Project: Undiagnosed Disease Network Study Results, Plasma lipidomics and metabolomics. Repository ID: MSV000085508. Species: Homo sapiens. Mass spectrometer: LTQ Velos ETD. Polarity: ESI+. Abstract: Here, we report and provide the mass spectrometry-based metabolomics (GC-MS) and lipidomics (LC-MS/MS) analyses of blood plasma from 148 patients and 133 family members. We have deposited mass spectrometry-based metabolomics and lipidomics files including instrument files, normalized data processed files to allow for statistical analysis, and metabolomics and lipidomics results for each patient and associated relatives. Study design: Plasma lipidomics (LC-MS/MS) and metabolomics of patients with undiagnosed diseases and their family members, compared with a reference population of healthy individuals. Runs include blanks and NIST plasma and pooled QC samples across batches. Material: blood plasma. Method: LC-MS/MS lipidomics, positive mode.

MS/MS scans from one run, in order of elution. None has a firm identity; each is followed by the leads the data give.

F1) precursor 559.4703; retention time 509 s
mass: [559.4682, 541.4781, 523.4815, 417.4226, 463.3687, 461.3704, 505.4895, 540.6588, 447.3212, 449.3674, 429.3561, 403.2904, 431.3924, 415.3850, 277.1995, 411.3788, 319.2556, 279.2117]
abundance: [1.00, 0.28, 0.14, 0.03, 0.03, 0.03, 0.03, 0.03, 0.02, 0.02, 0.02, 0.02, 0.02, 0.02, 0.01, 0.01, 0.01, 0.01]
The ion is C36H63O4+. This scan alone may not settle the call.

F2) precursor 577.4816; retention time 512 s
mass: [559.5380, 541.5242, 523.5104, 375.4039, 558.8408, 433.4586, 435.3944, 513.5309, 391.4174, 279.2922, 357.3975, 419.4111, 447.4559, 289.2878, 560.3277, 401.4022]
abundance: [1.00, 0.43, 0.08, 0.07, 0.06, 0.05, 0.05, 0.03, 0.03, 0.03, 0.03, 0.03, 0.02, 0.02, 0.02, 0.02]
The ion is C36H65O5+. This scan alone may not settle the call. Much of the strong signal is not assigned to this ion.

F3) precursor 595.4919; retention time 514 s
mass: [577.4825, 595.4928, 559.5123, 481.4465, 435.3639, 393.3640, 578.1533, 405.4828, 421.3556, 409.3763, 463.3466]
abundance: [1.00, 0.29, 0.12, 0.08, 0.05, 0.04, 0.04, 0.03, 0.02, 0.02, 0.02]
label: ["C36H65O5+", "precursor", null, null, null, null, null, null, null, null, null]
Tentative composition C36H67O6+. Another ion of the same compound would help confirm this.

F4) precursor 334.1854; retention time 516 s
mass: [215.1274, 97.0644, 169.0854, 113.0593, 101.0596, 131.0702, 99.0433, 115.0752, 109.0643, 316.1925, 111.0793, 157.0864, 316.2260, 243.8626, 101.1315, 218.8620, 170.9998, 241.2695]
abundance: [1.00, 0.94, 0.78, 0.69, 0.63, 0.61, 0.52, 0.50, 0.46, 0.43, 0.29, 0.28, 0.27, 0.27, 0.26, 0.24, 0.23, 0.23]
label: ["C11H19O4+", "C6H9O+", "C9H13O3+", "C6H9O2+", "C5H9O2+", "C6H11O3+", "C5H7O2+", "C6H11O2+", "C7H9O+", null, "C7H11O+", "C8H13O3+", null, null, "C7H17+", null, null, null]
Ion C15H28NO7+, likely [M+NH4]+ of C15H24O7; structure open. This scan alone may not settle the call.

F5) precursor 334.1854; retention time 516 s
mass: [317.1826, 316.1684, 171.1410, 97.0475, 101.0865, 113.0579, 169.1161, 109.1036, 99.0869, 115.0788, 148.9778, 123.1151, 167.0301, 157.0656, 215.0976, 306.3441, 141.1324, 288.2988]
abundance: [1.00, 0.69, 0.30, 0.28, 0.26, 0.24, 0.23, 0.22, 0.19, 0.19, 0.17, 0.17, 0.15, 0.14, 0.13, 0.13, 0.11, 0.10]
The ion is C15H28NO7+. This scan alone may not settle the call.

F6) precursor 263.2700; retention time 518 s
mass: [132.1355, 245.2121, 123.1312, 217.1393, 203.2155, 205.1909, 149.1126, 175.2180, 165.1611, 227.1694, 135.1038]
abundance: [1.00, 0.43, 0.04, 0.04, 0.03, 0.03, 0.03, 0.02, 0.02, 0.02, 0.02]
Tentative composition C14H35N2O2+. This scan alone may not settle the call. Much of the strong signal is not assigned to this ion.

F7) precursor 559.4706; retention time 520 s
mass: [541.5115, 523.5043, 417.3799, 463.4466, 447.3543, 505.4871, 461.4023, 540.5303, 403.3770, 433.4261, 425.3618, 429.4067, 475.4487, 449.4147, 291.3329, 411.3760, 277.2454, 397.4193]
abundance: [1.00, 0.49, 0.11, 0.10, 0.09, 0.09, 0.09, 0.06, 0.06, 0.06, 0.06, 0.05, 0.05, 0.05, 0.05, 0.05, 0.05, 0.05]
The ion is C36H63O4+. This scan alone may not settle the call.

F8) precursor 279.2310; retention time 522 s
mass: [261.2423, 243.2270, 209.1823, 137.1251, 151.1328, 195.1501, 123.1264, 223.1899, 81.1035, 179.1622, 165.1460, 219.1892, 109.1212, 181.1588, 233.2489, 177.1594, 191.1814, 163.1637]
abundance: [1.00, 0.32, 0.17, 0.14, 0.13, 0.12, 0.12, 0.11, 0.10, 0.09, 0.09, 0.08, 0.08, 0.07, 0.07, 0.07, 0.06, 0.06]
The ion is C18H31O2+. This scan alone may not settle the call. Much of the strong signal is not assigned to this ion.

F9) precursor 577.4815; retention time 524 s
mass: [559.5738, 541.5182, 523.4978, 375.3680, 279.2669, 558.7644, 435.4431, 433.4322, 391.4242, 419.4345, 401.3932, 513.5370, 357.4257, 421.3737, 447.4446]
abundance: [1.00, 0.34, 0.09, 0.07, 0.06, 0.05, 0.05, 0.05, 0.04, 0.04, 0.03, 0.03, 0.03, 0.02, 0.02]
The ion is C36H65O5+. This scan alone may not settle the call. Much of the strong signal is not assigned to this ion.

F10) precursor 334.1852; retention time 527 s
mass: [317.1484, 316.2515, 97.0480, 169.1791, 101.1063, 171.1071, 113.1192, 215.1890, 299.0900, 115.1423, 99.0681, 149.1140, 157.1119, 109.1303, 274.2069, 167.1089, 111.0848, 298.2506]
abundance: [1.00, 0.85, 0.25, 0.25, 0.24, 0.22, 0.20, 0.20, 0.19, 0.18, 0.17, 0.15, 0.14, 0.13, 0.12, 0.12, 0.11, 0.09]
The ion is C15H28NO7+. This scan alone may not settle the call.

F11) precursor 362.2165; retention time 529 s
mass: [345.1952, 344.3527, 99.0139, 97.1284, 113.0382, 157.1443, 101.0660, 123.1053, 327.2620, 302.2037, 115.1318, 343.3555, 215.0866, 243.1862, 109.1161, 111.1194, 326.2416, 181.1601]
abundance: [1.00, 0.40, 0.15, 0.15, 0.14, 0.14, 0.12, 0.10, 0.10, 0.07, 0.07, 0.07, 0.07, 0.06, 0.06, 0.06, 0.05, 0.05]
The ion is C17H32NO7+. This scan alone may not settle the call.

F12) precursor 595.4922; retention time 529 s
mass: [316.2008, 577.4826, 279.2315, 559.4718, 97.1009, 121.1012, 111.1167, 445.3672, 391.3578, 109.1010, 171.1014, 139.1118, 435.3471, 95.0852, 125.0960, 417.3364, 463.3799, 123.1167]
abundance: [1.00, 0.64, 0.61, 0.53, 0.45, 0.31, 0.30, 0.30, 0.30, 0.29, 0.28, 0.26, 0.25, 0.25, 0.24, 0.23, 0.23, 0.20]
label: [null, "C36H65O5+", "C18H31O2+", "C36H63O4+", "C7H13+", "C9H13+", "C8H15+", null, "C26H47O2+", "C8H13+", "C9H15O3+", "C9H15O+", "C27H47O4+", "C7H11+", "C8H13O+", null, null, "C9H15+"]
Tentative composition C36H67O6+. Another ion of the same compound would help confirm this.

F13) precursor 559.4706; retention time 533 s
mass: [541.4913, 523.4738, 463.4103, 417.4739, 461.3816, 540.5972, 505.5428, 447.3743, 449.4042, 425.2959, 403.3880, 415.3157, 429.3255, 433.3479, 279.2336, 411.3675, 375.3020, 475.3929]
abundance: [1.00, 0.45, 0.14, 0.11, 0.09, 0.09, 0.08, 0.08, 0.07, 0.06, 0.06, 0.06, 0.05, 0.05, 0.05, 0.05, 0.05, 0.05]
The ion is C36H63O4+. This scan alone may not settle the call.

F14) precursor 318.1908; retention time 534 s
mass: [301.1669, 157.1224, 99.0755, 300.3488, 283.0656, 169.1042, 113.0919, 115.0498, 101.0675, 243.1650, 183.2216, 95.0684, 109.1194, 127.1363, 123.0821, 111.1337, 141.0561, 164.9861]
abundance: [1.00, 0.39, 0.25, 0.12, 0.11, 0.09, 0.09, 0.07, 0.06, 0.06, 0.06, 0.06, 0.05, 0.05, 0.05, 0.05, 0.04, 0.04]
The ion is C15H28NO6+. This scan alone may not settle the call.

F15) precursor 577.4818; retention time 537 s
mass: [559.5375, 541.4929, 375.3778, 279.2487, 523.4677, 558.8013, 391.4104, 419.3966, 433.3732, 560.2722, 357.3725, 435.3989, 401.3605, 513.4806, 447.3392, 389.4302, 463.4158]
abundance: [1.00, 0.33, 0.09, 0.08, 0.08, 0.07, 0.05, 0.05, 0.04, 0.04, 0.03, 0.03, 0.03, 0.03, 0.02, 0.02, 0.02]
The ion is C36H65O5+. This scan alone may not settle the call. Much of the strong signal is not assigned to this ion.
